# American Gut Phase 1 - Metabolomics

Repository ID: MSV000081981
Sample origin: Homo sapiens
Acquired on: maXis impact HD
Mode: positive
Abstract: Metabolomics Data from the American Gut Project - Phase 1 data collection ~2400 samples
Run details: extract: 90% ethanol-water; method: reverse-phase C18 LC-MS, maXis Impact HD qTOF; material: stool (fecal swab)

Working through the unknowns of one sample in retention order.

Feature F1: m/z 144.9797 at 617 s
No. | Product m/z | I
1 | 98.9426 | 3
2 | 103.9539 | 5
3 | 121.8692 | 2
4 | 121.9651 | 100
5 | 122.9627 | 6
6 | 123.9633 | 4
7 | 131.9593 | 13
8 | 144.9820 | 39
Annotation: Reads as inorganic or metal-containing ion. (p = 0.80)

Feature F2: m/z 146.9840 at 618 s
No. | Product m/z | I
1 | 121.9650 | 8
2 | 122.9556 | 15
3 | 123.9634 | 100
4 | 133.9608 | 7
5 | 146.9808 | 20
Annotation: Reads as inorganic or metal-containing ion. This scan alone may not settle the call. (p = 0.69)

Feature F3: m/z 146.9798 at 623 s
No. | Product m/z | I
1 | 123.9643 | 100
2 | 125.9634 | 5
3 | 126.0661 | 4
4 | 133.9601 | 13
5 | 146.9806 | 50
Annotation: Reads as inorganic or metal-containing ion. (p = 0.65)

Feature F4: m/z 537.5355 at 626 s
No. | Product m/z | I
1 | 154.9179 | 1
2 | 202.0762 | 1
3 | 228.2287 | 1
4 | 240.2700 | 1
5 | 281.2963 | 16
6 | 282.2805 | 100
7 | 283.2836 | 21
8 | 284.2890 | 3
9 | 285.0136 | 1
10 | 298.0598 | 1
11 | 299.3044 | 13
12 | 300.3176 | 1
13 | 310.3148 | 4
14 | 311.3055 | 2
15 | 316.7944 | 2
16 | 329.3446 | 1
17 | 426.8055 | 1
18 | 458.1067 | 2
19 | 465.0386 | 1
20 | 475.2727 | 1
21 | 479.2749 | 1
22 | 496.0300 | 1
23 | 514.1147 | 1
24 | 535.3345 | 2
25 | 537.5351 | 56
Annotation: Ion formula C34H69N2O2+; adduct and structure open. This scan alone may not settle the call.

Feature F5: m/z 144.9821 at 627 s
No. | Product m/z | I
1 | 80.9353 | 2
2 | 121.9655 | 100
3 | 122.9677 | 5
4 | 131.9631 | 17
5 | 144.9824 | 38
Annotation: Reads as inorganic or metal-containing ion. (p = 0.80)

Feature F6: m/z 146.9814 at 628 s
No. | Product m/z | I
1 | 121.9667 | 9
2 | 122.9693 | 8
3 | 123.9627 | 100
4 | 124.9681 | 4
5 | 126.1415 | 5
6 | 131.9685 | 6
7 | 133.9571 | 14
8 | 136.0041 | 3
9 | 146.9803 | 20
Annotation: Reads as inorganic or metal-containing ion. (p = 0.80)
